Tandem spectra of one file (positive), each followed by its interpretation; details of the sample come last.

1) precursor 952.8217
295.2530 3
313.1972 6 <C17H29O5+>
339.2392 2
341.2590 3
579.5645 8 <C38H75O3+>
603.6440 2
605.5681 100
606.2081 4
606.9527 1
607.6088 2
625.6877 2
631.6052 2
633.6225 4 <C46H81+>
651.5612 26 <C44H75O3+>
653.5887 21 <C44H77O3+>
679.5920 6 <C46H79O3+>
917.8241 3
935.8470 67
Annotation: Best ion formula, uncertain: C61H110NO6+. This scan alone may not settle the call. Observed at 69.4 min.

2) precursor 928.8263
271.1881 2
289.1833 5
341.2889 1
345.2594 1
577.5557 7 <C38H73O3+>
580.5623 1
581.5620 1
601.5479 5 <C40H73O3+>
603.5611 6 <C40H75O3+>
605.5833 38 <C40H77O3+>
606.6142 1
627.5768 47
629.5784 51 <C42H77O3+>
631.5836 6
655.5939 9 <C44H79O3+>
893.8364 14
911.8275 100
912.8317 2
Annotation: Best ion formula, uncertain: C59H110NO6+. Observed at 69.4 min.

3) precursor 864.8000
537.5422 4
549.5512 3
551.5563 7
563.5743 18 <C38H75O2+>
564.7382 2
565.5735 100
566.4658 2
577.5781 93
578.7225 1
579.5674 1
591.5900 94
593.5988 5
605.6117 12
619.6071 3
847.8179 14
Annotation: Best ion formula, uncertain: C54H106NO6+. This scan alone may not settle the call. Observed at 69.5 min.

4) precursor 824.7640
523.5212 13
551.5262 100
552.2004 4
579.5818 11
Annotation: Best ion formula, uncertain: C51H102NO6+. Observed at 69.5 min.

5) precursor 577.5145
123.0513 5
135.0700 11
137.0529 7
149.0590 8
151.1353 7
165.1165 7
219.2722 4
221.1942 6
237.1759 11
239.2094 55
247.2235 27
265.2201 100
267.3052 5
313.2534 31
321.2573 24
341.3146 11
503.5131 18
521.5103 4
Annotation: Composition C37H69O4+; not identified further. This scan alone may not settle the call. Observed at 69.6 min.

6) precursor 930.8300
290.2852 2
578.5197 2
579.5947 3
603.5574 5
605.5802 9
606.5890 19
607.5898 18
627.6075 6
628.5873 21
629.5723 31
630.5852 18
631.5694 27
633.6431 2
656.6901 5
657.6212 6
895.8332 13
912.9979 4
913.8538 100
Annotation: Best ion formula, uncertain: C59H110NO6+. What was isolated is the M+2 isotope of that ion. Observed at 69.6 min.

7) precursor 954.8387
297.2733 2
315.2482 5 <C18H35O4+>
339.2633 1
341.3472 1
371.2939 1
577.5571 3
603.5729 1
605.5818 36 <C40H77O3+>
627.6456 4
631.5717 2
653.5701 27 <C40H77O6+>
655.6010 28 <C44H79O3+>
681.5741 6 <C45H77O4+>
919.8575 5
937.8470 100
938.6562 3
Annotation: Best ion formula, uncertain: C61H112NO6+. This scan alone may not settle the call. Observed at 69.7 min.

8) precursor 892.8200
564.5328 6 <C36H70NO3+>
577.5551 10 <C38H73O3+>
578.5547 34
579.5730 34 <C38H75O3+>
590.5751 21
591.5760 44
592.5795 88
593.5754 100
603.5623 8 <C40H75O3+>
604.5789 25
605.5764 36 <C40H77O3+>
606.5538 20
607.6087 23
617.6664 6
618.5995 24
619.5886 31
875.8334 40
892.8286 12 <precursor>
Annotation: Composition C56H110NO6+; not identified further. Likely class: Glycerolipids. This scan alone may not settle the call. Observed at 69.7 min.

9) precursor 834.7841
184.0342 14
474.4494 2
535.5324 76
549.4878 27 <C35H65O4+>
552.5678 4
561.5619 77 <C38H73O2+>
563.5582 100
575.5254 9
577.5818 11 <C39H77O2+>
578.6044 7
589.5831 49 <C40H77O2+>
649.6142 4 <C42H81O4+>
747.6729 5
748.5771 3
775.5712 4
776.7261 7
816.7205 6
817.7936 88
Annotation: Best ion formula, uncertain: C53H104NO5+. Observed at 69.7 min.

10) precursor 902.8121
271.1590 3
289.1664 9
313.2085 2
341.3157 2
345.2908 2
551.4896 6
575.6010 3
577.5912 7 <C39H77O2+>
579.5530 64
580.5263 2
601.5455 80 <C40H73O3+>
603.5435 100
605.5485 19
629.5562 71
631.5620 3
867.7936 29
885.8052 99
886.8056 2
Annotation: Composition C57H108NO6+; not identified further. Likely class: Glycerolipids. This scan alone may not settle the call. Observed at 69.8 min.

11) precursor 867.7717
313.2085 15
537.5366 100 <C39H69+>
553.5465 4 <C36H73O3+>
565.5458 5 <C37H73O3+>
566.5322 7
567.5616 9 <C37H75O3+>
568.5866 6
578.6012 4
579.6229 8
580.5955 7
592.5439 5
593.5672 15 <C42H73O+>
594.5574 12
611.5601 50 <C38H75O5+>
625.5302 15
627.5685 15 <C42H75O3+>
639.5639 4 <C43H75O3+>
849.8141 7
Annotation: Best ion formula, uncertain: C57H103O5+. This scan alone may not settle the call. Observed at 69.8 min.

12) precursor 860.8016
184.0045 3
538.6404 4
539.6074 5
561.5273 51
563.5418 64 <C37H71O3+>
575.5462 15
577.5898 4 <C39H77O2+>
578.5834 4
587.5319 70 <C39H71O3+>
589.5667 30
600.5408 3
601.5103 9
602.5341 4
603.5342 10 <C39H71O4+>
604.5485 3
615.6194 3
825.8878 3
843.7840 100 <C55H103O5+ (loss of NH3)>
Annotation: Best ion formula, uncertain: C55H106NO5+. Observed at 69.8 min.

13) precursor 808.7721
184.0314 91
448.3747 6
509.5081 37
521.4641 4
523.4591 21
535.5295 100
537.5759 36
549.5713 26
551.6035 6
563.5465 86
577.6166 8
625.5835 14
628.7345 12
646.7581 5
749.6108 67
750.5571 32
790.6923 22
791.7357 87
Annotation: Best ion formula, uncertain: C51H102NO5+. This scan alone may not settle the call. Observed at 69.9 min.

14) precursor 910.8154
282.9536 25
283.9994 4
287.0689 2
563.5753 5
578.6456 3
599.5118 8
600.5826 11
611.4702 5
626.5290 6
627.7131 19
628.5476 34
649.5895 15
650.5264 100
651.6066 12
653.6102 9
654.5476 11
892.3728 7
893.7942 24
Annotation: Best ion formula, uncertain: C59H108NO5+. This scan alone may not settle the call. Observed at 69.9 min.

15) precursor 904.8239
549.5284 4
577.5931 72 <C39H77O2+>
579.4835 1
591.5760 1
603.5977 29 <C41H79O2+>
604.8564 4
605.5958 100
606.2883 4
631.6226 51
632.2766 2
633.6722 1
659.6439 4
869.9177 2
887.8789 32
Annotation: Composition C57H110NO6+; not identified further. Likely class: Glycerolipids. This scan alone may not settle the call. Observed at 70.0 min.

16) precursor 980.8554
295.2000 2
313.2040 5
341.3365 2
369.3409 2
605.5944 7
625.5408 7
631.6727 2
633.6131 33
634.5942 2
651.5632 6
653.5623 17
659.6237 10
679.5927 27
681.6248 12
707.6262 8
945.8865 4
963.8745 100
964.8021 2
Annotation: Best ion formula, uncertain: C63H114NO6+. This scan alone may not settle the call. Some main peaks are unassigned, so the spectrum may be mixed. Observed at 70.0 min.

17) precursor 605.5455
135.0388 7
137.0551 6
149.0597 8 <C9H9O2+>
151.0749 8 <C9H11O2+>
165.1110 7 <C7H17O4+>
239.1923 17
247.1948 22
249.2909 7
265.2154 100 <C17H29O2+>
266.2239 17
267.2119 38 <C20H27+>
275.2406 11
293.2577 52
321.2367 27 <C20H33O3+>
341.2820 19
349.3064 17 <C23H41O2+>
531.5247 21
549.4298 7
Annotation: Ion C39H73O4+, likely [M+H-H2O]+ of C39H74O5; structure open. Likely class: Glycerolipids. This scan alone may not settle the call. Observed at 70.1 min.

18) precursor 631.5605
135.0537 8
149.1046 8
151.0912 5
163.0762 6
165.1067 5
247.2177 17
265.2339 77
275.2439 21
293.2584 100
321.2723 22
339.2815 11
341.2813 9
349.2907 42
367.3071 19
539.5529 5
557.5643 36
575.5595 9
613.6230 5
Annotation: Best ion formula, uncertain: C41H75O4+. This scan alone may not settle the call. Observed at 70.1 min.

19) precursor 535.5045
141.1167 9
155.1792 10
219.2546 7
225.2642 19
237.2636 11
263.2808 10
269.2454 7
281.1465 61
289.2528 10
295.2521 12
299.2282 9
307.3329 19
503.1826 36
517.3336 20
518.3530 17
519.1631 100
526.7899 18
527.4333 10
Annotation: Small ions: 155.1792 C11H23+. Formula: undetermined. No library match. Observed at 70.2 min.

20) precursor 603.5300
135.0518 6
137.1517 2
149.0639 5
151.0766 4
163.0922 5
165.1016 4
177.1064 2
247.2169 19
265.2164 100 <C17H29O2+>
266.2007 3
303.3523 2
319.3040 2
321.2715 23
339.2844 24 <C21H39O3+>
341.2711 3
511.5836 2
529.5330 18 <C37H69O+ (loss of C2H2O3)>
547.5080 4
Annotation: Best ion formula, uncertain: C39H71O4+. This scan alone may not settle the call. Observed at 70.2 min.

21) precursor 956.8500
575.6171 4
601.5310 16 <C36H73O6+>
603.5599 23
607.6783 3
608.5784 7 <C42H74NO+>
609.6498 6 <C41H85O2+>
629.5806 21 <C42H77O3+>
631.5855 13 <C38H79O6+>
634.6227 4
635.6782 4
654.6108 11 <C44H80NO2+>
655.5951 13 <C44H79O3+>
657.6173 65 <C44H81O3+>
659.6835 16
683.7079 6 <C48H91O+>
685.6832 6 <C47H89O2+>
921.8629 8
939.8723 100
Annotation: Best ion formula, uncertain: C61H114NO6+. This scan alone may not settle the call. Observed at 70.3 min.

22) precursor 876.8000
549.5111 2
551.4803 1
575.5505 8
576.6027 1
577.5439 100
578.1950 5
579.5399 5
603.5673 49 <C40H75O3+>
604.5204 1
605.5743 7
607.6523 1
859.8189 15
Annotation: Best ion formula, uncertain: C55H106NO6+. Observed at 70.3 min.

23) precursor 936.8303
311.2681 4
591.5934 100
592.3989 3
625.5927 8 <C43H77O2+>
626.5609 12
627.6285 4
628.5928 6 <C42H78NO2+>
637.6316 10
649.5347 6
651.5699 26 <C44H75O3+>
652.5577 11 <C43H74NO3+>
653.6052 13 <C41H81O5+>
654.6009 26 <C40H80NO5+>
655.6140 4
676.5342 5
679.7106 3
680.6707 3
919.8018 74 <C61H107O5+ (loss of NH3)>
Annotation: Best ion formula, uncertain: C61H110NO5+. This scan alone may not settle the call. Observed at 70.4 min.

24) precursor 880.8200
550.5538 1
551.5473 6
552.5436 15
553.5568 14 <C36H73O3+>
577.5897 22 <C39H77O2+>
578.5846 78 <C38H76NO2+>
579.5667 99 <C38H75O3+>
580.5641 59 <C37H74NO3+>
581.5533 60 <C37H73O4+>
582.1805 3
605.6143 21 <C41H81O2+>
606.6102 81 <C40H80NO2+>
607.5641 100 <C39H75O4+>
608.2614 4
634.6320 2
635.6381 3
862.9675 1
863.8398 19
Annotation: Best ion formula, uncertain: C55H110NO6+. Observed at 70.4 min.

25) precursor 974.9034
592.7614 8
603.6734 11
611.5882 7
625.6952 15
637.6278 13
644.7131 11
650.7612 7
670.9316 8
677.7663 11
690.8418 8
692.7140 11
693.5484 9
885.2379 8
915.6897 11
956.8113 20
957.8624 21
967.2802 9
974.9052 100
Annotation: Best ion formula, uncertain: C62H120NO6+. This scan alone may not settle the call. Observed at 70.5 min.

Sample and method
Organism or sample type: Homo sapiens
MS platform: LTQ Orbitrap Velos
Preparation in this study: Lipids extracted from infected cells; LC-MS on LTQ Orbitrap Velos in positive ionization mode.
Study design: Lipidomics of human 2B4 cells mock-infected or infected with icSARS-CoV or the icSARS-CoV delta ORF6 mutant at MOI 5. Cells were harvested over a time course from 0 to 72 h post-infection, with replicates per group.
Treatment: icSARS-CoV delta ORF6 mutant infection
Dose: MOI 5
Time: 36 h post-infection
Method: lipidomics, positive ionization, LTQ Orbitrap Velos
Strain: 2B4
Material: cells
Data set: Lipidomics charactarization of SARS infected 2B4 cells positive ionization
